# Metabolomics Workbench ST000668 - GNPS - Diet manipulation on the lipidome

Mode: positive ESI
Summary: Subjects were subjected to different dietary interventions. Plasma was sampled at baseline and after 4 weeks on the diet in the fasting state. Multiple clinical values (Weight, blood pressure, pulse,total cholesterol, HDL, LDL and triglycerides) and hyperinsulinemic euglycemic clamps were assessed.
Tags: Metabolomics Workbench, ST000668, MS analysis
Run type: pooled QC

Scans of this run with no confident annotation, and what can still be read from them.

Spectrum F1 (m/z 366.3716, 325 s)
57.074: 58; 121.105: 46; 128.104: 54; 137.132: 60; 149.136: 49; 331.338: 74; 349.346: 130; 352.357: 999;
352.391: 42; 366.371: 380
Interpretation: A weak lead: FA 24:1 amide, C24H47NO, [M+H]+. Confidence 0.61.
Peak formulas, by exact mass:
  m/z 366.371 C24H48NO+ (precursor)
  m/z 352.357 C23H46NO+ (loss of CH2)
  m/z 349.346 C24H45O+ (loss of NH3)
  m/z 331.338 C24H43+ (loss of H2O + NH3)
  m/z 137.132 C10H17+

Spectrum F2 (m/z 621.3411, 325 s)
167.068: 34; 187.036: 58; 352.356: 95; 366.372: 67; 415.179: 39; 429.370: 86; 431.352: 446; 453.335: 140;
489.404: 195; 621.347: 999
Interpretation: Reads as siloxane background ion. This scan alone may not settle the call. Confidence 0.77.

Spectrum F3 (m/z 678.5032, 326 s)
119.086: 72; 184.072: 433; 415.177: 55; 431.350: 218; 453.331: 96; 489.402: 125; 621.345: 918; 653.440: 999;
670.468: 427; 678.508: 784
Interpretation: Composition C36H73NO8P+; not identified further. Much of the strong signal is not assigned to this ion.

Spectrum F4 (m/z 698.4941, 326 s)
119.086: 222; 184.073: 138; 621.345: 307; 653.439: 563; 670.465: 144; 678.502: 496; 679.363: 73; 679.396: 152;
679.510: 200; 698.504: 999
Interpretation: Neutral losses: C2H4 to 670.465, C2H7N to 653.439. Fragments with one fitting formula: 119.086 C9H11+. No confident formula. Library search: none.

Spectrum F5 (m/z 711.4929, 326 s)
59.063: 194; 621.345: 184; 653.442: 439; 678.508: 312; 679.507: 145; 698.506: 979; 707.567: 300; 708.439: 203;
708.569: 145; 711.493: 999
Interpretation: Tentative composition C42H67N2O7+. Another ion of the same compound would help confirm this. Much of the strong signal is not assigned to this ion.

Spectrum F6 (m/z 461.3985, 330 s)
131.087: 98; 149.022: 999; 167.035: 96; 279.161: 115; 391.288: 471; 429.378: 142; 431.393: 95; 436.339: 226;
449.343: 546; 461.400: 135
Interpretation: Composition C30H53O3+; not identified further. This scan alone may not settle the call. Much of the strong signal is not assigned to this ion.

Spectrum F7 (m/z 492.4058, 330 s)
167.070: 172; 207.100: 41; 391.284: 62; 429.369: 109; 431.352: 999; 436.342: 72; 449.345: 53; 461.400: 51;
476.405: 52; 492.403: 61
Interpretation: Tentative composition C30H54NO4+. This scan alone may not settle the call. Confidence 0.57.
Peak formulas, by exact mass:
  m/z 492.403 C30H54NO4+ (precursor)
  m/z 436.342 C26H46NO4+ (loss of C4H8)
  m/z 431.352 C28H47O3+ (loss of C2H7NO)
  m/z 429.369 C29H49O2+ (loss of CH5NO2)
  m/z 391.284 C24H39O4+
  m/z 207.100 C12H15O3+
  m/z 167.070 C9H11O3+
Chance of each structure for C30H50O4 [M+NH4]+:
  14% Diundecyl phthalate, CCCCCCCCCCCOC(=O)c1ccccc1C(=O)OCCCCCCCCCCC
  3% bis(9-methyldecyl) benzene-1,2-dicarboxylate, CC(C)CCCCCCCCOC(=O)c1ccccc1C(=O)OCCCCCCCCC(C)C
  83% none of these

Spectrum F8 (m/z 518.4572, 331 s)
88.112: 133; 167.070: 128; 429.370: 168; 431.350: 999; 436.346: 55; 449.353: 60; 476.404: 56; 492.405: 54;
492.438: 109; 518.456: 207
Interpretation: Candidate ion formulas, none certain: C33H60NO3+ 0.74. The first would be C33H59NO3 as [M+H]+. If C33H60NO3+: fragment formulas: 492.438 C31H58NO3+, 431.350 C28H47O3+, 429.370 C29H49O2+, 167.070 C9H11O3+, 88.112 C5H14N+. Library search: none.

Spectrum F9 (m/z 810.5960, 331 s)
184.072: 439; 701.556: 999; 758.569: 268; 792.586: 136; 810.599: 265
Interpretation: Tentative composition C46H85NO8P+. This scan alone may not settle the call.

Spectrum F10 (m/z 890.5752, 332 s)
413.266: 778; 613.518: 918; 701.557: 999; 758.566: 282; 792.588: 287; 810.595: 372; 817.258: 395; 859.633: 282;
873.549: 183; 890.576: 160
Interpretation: Tentative composition C46H85NO13P+. Confidence 0.56.
Peak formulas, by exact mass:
  m/z 890.576 C46H85NO13P+ (precursor)
  m/z 873.549 C46H82O13P+ (loss of NH3)
  m/z 701.557 C40H77O9+
  m/z 613.518 C40H69O4+

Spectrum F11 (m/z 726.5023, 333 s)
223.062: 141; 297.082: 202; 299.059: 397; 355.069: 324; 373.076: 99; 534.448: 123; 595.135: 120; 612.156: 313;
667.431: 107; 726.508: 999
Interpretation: Tentative composition C38H74NNaO8P+. Another ion of the same compound would help confirm this.

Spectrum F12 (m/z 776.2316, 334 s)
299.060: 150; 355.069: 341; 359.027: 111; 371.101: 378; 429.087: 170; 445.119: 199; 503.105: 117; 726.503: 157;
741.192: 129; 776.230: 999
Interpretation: Reads as siloxane background ion. Confidence 0.95.

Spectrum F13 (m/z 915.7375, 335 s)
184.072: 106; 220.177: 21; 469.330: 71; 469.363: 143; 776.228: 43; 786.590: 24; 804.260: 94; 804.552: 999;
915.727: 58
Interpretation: Tentative composition C58H100NaO6+. Much of the strong signal is not assigned to this ion.

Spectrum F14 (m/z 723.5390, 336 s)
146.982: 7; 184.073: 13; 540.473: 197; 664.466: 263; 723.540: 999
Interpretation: A weak lead: SM 34:2;O2, C39H77N2O6P, [M+Na]+. Confidence 0.55.
Peak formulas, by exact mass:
  m/z 723.540 C39H77N2NaO6P+ (precursor)
  m/z 664.466 C36H68NNaO6P+ (loss of C3H9N)

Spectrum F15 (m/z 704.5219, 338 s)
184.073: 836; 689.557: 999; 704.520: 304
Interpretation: Composition C38H75NO8P+; not identified further.

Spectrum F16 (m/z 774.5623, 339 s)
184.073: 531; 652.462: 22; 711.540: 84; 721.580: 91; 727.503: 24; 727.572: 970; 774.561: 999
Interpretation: Tentative composition C42H81NO9P+.

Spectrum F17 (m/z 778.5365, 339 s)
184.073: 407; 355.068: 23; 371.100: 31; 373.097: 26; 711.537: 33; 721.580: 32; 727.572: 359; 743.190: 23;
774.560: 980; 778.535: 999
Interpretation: Composition C44H77NO8P+; not identified further.

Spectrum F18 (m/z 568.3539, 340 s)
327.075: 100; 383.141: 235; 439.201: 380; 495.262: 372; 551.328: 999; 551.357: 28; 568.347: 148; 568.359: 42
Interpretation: Likely formula C34H47O4P ([M+NH4]+, ion C34H51NO4P+). Confidence 0.90.
Peak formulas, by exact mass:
  m/z 568.359 C34H51NO4P+ (precursor)
  m/z 551.328 C34H48O4P+ (loss of NH3)
  m/z 495.262 C30H40O4P+ (loss of C4H11N)
  m/z 439.201 C26H32O4P+
  m/z 383.141 C22H24O4P+
  m/z 327.075 C18H16O4P+
Chance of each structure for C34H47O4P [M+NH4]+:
  22% bis(2,4-ditert-butylphenyl) phenyl phosphate, CC(C)(C)c1ccc(OP(=O)(Oc2ccccc2)Oc2ccc(C(C)(C)C)cc2C(C)(C)C)c(C(C)(C)C)c1
  12% CC(C)(C)c1ccc(OP(=O)(Oc2ccc(C(C)(C)C)cc2)Oc2ccc(C(C)(C)C)cc2C(C)(C)C)cc1 (in silico)
  66% none of these

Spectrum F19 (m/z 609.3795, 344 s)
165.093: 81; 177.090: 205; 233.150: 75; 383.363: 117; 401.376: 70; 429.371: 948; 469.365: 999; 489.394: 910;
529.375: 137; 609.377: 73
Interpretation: Tentative composition C36H54N2O4P+. Another ion of the same compound would help confirm this.

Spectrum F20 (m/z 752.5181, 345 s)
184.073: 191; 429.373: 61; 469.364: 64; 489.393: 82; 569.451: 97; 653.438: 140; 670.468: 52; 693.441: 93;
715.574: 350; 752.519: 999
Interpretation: Tentative composition C40H76NNaO8P+. Confidence 0.70.
Peak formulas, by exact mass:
  m/z 752.519 C40H76NNaO8P+ (precursor)
  m/z 693.441 C37H67NaO8P+ (loss of C3H9N)

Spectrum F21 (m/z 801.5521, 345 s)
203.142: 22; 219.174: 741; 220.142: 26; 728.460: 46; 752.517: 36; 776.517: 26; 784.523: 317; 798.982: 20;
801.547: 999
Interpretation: Tentatively Irganox 3114, CC(C)(C)c1cc(Cn2c(=O)n(Cc3cc(C(C)(C)C)c(O)c(C(C)(C)C)c3)c(=O)n(Cc3cc(C(C)(C)C)c(O)c(C(C)(C)C)c3)c2=O)cc(C(C)(C)C)c1O (C48H69N3O6, [M+NH4]+). Class: Benzene and substituted derivatives. Confidence 0.66.
Peak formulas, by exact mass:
  m/z 801.547 C48H73N4O6+ (precursor)
  m/z 784.523 C48H70N3O6+ (loss of NH3)
  m/z 728.460 C44H62N3O6+ (loss of C4H11N)
  m/z 219.174 C15H23O+
Chance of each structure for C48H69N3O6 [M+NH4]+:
  66% Irganox 3114, CC(C)(C)c1cc(Cn2c(=O)n(Cc3cc(C(C)(C)C)c(O)c(C(C)(C)C)c3)c(=O)n(Cc3cc(C(C)(C)C)c(O)c(C(C)(C)C)c3)c2=O)cc(C(C)(C)C)c1O
  34% none of these

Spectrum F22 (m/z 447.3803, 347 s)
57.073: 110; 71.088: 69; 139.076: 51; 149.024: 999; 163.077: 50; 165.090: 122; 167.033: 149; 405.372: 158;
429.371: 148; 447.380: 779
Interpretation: Neutral losses: H2O to 429.371, C2H2O to 405.372. No confident formula. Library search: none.

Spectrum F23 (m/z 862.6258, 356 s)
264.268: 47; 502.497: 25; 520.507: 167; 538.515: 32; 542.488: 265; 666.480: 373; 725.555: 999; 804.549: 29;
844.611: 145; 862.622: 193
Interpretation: Likely the lipid Hex2Cer 34:1;O2 (C46H87NO13, [M+H]+). Confidence 0.80.
Peak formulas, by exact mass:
  m/z 862.622 C46H88NO13+ (precursor)
  m/z 844.611 C46H86NO12+ (loss of H2O)
  m/z 725.555 C42H77O9+
  m/z 666.480 C34H68NO11+
  m/z 520.507 C34H66NO2+
  m/z 264.268 C18H34N+

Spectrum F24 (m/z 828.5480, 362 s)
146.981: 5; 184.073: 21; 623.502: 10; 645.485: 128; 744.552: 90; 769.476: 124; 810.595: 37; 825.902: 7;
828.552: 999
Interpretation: Likely formula C46H80NO8P ([M+Na]+, ion C46H80NNaO8P+). Confidence 0.85.
Peak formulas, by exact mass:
  m/z 828.552 C46H80NNaO8P+ (precursor)
  m/z 769.476 C43H71NaO8P+ (loss of C3H9N)
  m/z 146.981 C2H5NaO4P+

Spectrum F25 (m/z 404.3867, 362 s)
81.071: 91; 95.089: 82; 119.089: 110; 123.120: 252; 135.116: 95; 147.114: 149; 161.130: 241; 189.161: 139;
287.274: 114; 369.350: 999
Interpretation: Neutral losses: H2O + NH3 to 369.350. Candidate ion formulas, none certain: C27H50NO+ 0.53. The first would be C27H49NO as [M+H]+. If C27H50NO+: assigned ions: 369.350 C27H45+, 287.274 C21H35+, 135.116 C10H15+, 81.071 C6H9+. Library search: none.

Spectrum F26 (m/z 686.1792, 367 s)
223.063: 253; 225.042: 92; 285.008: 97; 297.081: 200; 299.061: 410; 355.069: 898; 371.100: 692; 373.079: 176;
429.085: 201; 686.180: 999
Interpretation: Reads as siloxane background ion. Confidence 0.95.

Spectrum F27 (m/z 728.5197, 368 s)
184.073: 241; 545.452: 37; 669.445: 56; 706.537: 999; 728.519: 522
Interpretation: Composition C38H76NNaO8P+; not identified further. Another ion of the same compound would help confirm this. Much of the strong signal is not assigned to this ion.

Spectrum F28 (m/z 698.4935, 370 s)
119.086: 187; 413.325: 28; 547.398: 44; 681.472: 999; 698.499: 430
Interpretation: Tentative composition C42H68NO7+. Confidence 0.58.
Peak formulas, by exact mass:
  m/z 698.499 C42H68NO7+ (precursor)
  m/z 681.472 C42H65O7+ (loss of NH3)
  m/z 547.398 C33H55O6+
  m/z 119.086 C9H11+
Chance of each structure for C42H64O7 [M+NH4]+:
  14% CCCCCCCCCCCCCCCCCC(=O)OCC(O)C1OC(c2ccc(C)c(C)c2)OC2COC(c3ccc(C)c(C)c3)OC21
  86% none of these

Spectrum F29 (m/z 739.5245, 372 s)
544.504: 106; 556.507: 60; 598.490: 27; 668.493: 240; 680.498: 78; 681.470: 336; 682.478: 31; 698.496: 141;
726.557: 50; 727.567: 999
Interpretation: Tentative composition C44H71N2O7+. Another ion of the same compound would help confirm this.

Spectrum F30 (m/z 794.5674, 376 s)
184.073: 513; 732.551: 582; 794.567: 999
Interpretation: Composition C45H81NO8P+; not identified further.
